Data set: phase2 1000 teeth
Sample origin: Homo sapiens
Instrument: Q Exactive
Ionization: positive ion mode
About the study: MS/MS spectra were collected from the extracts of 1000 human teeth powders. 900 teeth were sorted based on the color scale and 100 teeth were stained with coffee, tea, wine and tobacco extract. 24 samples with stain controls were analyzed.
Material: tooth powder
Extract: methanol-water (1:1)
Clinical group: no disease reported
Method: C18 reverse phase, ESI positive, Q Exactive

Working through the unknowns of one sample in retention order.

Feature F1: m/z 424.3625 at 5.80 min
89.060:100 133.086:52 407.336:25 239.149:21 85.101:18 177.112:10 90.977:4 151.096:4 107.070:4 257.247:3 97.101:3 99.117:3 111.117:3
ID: Likely Laureth-5, CCCCCCCCCCCCOCCOCCOCCOCCOCCO or a close isomer (C22H46O6, [M+NH4]+). Estimated probability 0.82.
Ranked candidates for C22H46O6 [M+NH4]+: 0.82 Laureth-5, CCCCCCCCCCCCOCCOCCOCCOCCOCCO; 0.18 none of these
Annotated peaks: 85.101 C6H13+; 151.096 C6H15O4+; 239.149 C10H23O6+ loss of C12H27N; 407.336 C22H47O6+ loss of NH3

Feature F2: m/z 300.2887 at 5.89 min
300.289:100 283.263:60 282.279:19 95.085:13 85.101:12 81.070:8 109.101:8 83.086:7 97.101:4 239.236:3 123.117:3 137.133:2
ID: Likely Palmitoylethanolamide, CCCCCCCCCCCCCCCC(=O)NCCO or a close isomer (C18H37NO2, [M+H]+). Estimated probability 0.76.
Ranked candidates for C18H37NO2 [M+H]+: 0.76 Palmitoylethanolamide, CCCCCCCCCCCCCCCC(=O)NCCO; 0.04 2-aminoethyl hexadecanoate, CCCCCCCCCCCCCCCC(=O)OCCN; 0.20 none of these
Annotated peaks: 81.070 C6H9+; 83.086 C6H11+; 85.101 C6H13+; 95.085 C7H11+; 97.101 C7H13+; 109.101 C8H13+ loss of C10H25NO2; 123.117 C9H15+ loss of C9H23NO2; 239.236 C16H31O+ loss of C2H7NO; 282.279 C18H36NO+ loss of H2O; 283.263 C18H35O2+ loss of NH3; 300.289 C18H38NO2+ precursor

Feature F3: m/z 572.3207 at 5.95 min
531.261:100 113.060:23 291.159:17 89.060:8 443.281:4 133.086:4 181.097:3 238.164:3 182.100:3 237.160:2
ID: Ion C32H46NO8+, likely [M+NH4]+ of C32H42O8; structure open. Some main peaks are unassigned, so the spectrum may be mixed.

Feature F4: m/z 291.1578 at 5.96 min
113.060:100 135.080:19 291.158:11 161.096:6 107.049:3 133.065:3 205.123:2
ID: Best ion formula, uncertain: C17H23O4+. May be an in-source fragment. Estimated probability 0.83.
Annotated peaks: 113.060 C6H9O2+ loss of C11H14O2; 135.080 C9H11O+ loss of C8H12O3; 161.096 C11H13O+ loss of C6H10O3; 291.158 C17H23O4+ precursor

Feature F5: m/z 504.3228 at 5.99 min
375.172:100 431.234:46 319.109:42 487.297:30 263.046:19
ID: [M+NH4]+ of C29H43O4P; best candidate, uncertain: CC(C)(C)c1cc2c(c(C(C)(C)C)c1)OP(=O)(O)Oc1c(cc(C(C)(C)C)cc1C(C)(C)C)C2. Estimated probability 0.63.
Ranked candidates for C29H43O4P [M+NH4]+: 0.63 CC(C)(C)c1cc2c(c(C(C)(C)C)c1)OP(=O)(O)Oc1c(cc(C(C)(C)C)cc1C(C)(C)C)C2; 0.37 none of these
Annotated peaks: 263.046 C13H12O4P+; 319.109 C17H20O4P+ loss of C12H27N; 375.172 C21H28O4P+ loss of C8H19N; 431.234 C25H36O4P+ loss of C4H11N; 487.297 C29H44O4P+ loss of NH3

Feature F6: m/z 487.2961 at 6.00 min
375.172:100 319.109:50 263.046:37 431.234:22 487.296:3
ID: [M+H]+ of C29H43O4P; best candidate, uncertain: CC(C)(C)c1cc2c(c(C(C)(C)C)c1)OP(=O)(O)Oc1c(cc(C(C)(C)C)cc1C(C)(C)C)C2. Estimated probability 0.54.
Ranked candidates for C29H43O4P [M+H]+: 0.54 CC(C)(C)c1cc2c(c(C(C)(C)C)c1)OP(=O)(O)Oc1c(cc(C(C)(C)C)cc1C(C)(C)C)C2; 0.04 CC(C)(C)c1ccc2c(C(C)(C)C)c1Cc1c(C(C)(C)C)ccc(c1C(C)(C)C)OP(=O)(O)O2; 0.04 COP1(=O)Oc2c(cc(C(C)(C)C)cc2C(C)(C)C)-c2cc(C(C)(C)C)cc(C(C)(C)C)c2O1; 0.04 CC(C)(C)c1cc2c(c(C(C)(C)C)c1)Cc1c(cc(C(C)(C)C)cc1C(C)(C)C)OP(=O)(O)O2; 0.34 none of these
Annotated peaks: 263.046 C13H12O4P+; 319.109 C17H20O4P+ loss of C12H24; 375.172 C21H28O4P+ loss of C8H16; 431.234 C25H36O4P+ loss of C4H8; 487.296 C29H44O4P+ precursor

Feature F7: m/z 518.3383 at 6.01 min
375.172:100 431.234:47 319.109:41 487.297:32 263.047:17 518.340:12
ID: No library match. Tentative formulas, best first: C30H49NO4P+ (score 0.47, explains 100%). Neutral losses: CH5N to 487.297.

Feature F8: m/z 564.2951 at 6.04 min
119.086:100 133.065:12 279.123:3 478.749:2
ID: Best ion formula, uncertain: C33H42NO7+. Estimated probability 0.60.
Annotated peaks: 119.086 C9H11+; 133.065 C9H9O+
